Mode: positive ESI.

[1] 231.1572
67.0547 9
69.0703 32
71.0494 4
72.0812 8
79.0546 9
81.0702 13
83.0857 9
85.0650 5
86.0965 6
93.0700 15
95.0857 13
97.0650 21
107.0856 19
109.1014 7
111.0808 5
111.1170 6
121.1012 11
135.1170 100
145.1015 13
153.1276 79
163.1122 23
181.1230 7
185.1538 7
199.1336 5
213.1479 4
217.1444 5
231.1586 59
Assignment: Fragments with one fitting formula: 86.0965 C5H12N+, 72.0812 C4H10N+. No formula scored well. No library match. RT 634 s.

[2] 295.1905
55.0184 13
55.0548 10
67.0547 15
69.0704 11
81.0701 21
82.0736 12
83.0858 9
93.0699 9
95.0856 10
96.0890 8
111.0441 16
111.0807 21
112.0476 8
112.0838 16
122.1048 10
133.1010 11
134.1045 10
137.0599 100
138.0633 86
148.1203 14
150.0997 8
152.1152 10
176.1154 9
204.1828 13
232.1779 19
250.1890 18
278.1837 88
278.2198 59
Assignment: C17H27O4+; most likely C17H26O4 as [M+H]+. No structure assigned. Much of the strong signal is not assigned to this ion. RT 634 s.

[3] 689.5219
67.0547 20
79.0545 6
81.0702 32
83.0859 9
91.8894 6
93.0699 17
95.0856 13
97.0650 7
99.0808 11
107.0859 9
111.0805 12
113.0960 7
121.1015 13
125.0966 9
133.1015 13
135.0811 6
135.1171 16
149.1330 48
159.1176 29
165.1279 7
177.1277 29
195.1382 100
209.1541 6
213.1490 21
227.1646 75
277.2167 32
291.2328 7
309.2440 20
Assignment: Tentative composition C38H73O10+. This scan alone may not settle the call. Estimated probability 0.73. RT 635 s.
Assigned peaks: 309.2440: C19H33O3+; 291.2328: C19H31O2+; 277.2167: C18H29O2+; 227.1646: C13H23O3+; 213.1490: C12H21O3+; 209.1541: C13H21O2+; 195.1382: C12H19O2+; 177.1277: C12H17O+; 165.1279: C11H17O+; 159.1176: C12H15+; 149.1330: C11H17+; 135.1171: C10H15+; 135.0811: C9H11O+; 133.1015: C10H13+; 125.0966: C8H13O+; 121.1015: C9H13+; 113.0960: C7H13O+; 111.0805: C7H11O+; 107.0859: C8H11+; 99.0808: C6H11O+; 97.0650: C6H9O+; 95.0856: C7H11+; 93.0699: C7H9+; 83.0859: C6H11+; 81.0702: C6H9+; 79.0545: C6H7+; 67.0547: C5H7+

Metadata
Organism or sample type: Bacteroides thetaiotaomicron
Acquired on: Q Exactive
Preparation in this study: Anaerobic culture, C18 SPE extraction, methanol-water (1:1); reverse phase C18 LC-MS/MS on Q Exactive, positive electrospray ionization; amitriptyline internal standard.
Extract: C18 SPE, methanol-water (1:1)
Method: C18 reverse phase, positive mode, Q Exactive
Strain: VPI-5482
Treatment: Lettuce extract
Time: 0 h
Medium: PSB
Study: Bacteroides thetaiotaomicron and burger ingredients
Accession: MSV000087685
